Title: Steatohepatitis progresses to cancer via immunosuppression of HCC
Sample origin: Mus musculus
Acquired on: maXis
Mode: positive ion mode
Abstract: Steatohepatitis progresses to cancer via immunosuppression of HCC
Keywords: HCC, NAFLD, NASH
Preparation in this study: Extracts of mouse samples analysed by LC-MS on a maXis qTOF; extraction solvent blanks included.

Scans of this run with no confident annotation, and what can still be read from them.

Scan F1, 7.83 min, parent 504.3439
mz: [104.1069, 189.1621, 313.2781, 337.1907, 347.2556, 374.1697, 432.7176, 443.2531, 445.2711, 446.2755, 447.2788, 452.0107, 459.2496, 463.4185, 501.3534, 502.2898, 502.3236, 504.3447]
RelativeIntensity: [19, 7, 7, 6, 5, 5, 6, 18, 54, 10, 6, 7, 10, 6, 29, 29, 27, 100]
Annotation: Composition C24H52NNaO6P+; not identified further. A better scan would help confirm this.

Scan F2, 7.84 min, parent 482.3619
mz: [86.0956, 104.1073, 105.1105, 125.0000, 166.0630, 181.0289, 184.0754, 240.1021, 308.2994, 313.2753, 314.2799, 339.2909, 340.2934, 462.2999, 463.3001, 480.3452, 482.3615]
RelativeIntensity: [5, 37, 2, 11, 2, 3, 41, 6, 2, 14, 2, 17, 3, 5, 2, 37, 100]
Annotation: Probably LPC O-16:0, C24H52NO6P, as [M+H]+.

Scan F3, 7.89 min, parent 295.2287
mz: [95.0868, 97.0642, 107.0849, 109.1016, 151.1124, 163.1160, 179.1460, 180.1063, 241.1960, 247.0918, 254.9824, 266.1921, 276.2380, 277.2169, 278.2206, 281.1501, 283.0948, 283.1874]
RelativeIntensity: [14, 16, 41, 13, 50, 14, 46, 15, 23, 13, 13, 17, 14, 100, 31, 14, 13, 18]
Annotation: Tentative composition C18H31O3+. Some main peaks are unassigned, so the spectrum may be mixed.

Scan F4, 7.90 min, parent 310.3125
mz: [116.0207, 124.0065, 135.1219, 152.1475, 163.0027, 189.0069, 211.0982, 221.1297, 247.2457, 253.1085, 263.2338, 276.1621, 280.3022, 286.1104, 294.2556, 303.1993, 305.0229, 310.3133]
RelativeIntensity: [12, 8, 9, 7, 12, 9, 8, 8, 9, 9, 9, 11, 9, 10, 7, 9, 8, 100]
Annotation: Tentative composition C20H40NO+. A better scan would help confirm this.

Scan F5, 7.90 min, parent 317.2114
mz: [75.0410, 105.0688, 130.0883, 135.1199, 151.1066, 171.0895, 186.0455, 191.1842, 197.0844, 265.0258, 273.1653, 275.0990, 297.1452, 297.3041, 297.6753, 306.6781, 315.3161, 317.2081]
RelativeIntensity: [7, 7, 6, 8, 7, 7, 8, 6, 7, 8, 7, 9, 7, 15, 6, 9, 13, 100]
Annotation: Tentative composition C20H29O3+. A better scan would help confirm this.

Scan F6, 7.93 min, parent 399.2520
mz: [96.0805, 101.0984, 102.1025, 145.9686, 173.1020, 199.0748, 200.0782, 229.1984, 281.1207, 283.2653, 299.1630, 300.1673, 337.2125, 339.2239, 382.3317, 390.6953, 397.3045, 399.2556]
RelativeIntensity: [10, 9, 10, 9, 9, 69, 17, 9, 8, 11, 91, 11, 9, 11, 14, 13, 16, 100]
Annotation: Fragments with one fitting formula: 102.1025 C4H12N3+.

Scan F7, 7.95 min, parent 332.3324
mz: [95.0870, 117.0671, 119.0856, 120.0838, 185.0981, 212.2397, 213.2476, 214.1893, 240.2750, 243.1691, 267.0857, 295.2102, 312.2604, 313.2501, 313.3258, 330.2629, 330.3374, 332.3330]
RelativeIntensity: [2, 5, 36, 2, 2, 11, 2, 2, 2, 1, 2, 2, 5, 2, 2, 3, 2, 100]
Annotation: [M]+ of C23H42N; a weak lead is dodecyl-[(4-ethylphenyl)methyl]-dimethylazanium, CCCCCCCCCCCC[N+](C)(C)Cc1ccc(CC)cc1 or something close to it. Likely class: Benzene and substituted derivatives. A better scan would help confirm this. Confidence 0.66.
Peak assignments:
  332.3330 precursor
  119.0856 C9H11+
  95.0870 C7H11+
Structure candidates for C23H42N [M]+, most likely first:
  0.66 dodecyl-[(4-ethylphenyl)methyl]-dimethylazanium, CCCCCCCCCCCC[N+](C)(C)Cc1ccc(CC)cc1
  0.34 something else

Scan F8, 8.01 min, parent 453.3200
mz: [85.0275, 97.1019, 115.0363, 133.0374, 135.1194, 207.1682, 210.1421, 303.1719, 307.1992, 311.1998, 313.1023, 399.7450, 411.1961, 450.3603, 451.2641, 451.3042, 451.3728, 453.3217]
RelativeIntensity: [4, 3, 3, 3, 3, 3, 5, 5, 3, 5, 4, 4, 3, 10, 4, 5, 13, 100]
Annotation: Fragments with one fitting formula: 97.1019 C7H13+.

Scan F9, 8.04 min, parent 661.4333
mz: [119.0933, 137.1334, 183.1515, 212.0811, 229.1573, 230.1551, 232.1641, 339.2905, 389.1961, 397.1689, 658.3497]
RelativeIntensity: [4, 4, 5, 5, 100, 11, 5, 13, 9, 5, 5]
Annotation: Tentative composition C36H61N4O5S+. A better scan would help confirm this. Confidence 0.75.
Peak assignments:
  339.2905 C21H39O3+
  232.1641 C10H22N3O3+
  229.1573 C16H21O+
  212.0811 C12H10N3O+
  137.1334 C10H17+

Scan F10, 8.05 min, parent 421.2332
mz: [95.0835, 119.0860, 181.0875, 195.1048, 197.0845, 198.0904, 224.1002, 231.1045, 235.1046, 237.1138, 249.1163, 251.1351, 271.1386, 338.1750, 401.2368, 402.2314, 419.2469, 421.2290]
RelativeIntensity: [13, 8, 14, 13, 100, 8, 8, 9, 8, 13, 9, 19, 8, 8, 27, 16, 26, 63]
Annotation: Tentative composition C18H39NaO7P+. A better scan would help confirm this. Some main peaks are unassigned, so the spectrum may be mixed.

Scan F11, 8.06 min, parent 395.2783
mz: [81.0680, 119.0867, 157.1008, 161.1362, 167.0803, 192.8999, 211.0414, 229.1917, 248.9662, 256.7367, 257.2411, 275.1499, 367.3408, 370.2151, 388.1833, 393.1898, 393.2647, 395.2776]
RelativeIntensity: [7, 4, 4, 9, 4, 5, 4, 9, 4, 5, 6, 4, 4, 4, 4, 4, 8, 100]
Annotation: Tentative composition C23H39O5+.

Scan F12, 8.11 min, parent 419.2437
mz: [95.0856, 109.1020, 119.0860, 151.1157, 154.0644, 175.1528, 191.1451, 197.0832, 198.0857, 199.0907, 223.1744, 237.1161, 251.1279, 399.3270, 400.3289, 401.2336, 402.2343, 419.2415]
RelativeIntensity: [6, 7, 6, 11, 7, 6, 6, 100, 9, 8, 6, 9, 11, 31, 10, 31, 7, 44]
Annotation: Composition C24H35O6+; not identified further. A better scan would help confirm this. Some main peaks are unassigned, so the spectrum may be mixed.

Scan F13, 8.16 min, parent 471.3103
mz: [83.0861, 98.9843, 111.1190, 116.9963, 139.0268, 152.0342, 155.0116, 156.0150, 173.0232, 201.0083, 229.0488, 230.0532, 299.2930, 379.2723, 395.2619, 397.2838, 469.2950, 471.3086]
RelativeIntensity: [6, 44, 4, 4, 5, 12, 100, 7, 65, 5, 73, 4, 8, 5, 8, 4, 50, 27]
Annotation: Composition C22H48O8P+; not identified further.

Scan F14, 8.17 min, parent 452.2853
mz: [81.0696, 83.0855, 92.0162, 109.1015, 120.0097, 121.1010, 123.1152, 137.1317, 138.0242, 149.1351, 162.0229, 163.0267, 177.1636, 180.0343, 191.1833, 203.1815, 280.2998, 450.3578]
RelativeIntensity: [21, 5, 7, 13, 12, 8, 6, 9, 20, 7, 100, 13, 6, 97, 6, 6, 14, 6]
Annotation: Tentatively CC(=O)NC(CS(=O)CC=C(C)CCC=C(C)CCC=C(C)CCC=C(C)C)C(=O)O (C25H41NO4S, [M+H]+). Confidence 0.53.
Peak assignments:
  280.2998 C19H38N+ loss of C6H4O4S
  203.1815 C12H27S+
  180.0343 C5H10NO4S+
  177.1636 C13H21+
  162.0229 C5H8NO3S+
  137.1317 C10H17+
  123.1152 C9H15+
  121.1010 C9H13+
  120.0097 C3H6NO2S+
  109.1015 C8H13+
  92.0162 C2H6NOS+
  83.0855 C6H11+
  81.0696 C6H9+
Structure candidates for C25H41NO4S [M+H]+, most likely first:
  0.53 CC(=O)NC(CS(=O)CC=C(C)CCC=C(C)CCC=C(C)CCC=C(C)C)C(=O)O
  0.47 something else

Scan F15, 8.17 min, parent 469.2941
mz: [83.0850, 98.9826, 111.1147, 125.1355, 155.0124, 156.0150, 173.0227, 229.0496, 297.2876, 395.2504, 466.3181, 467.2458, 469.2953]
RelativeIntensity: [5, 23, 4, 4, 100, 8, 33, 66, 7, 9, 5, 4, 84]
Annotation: Composition C22H46O8P+; not identified further.
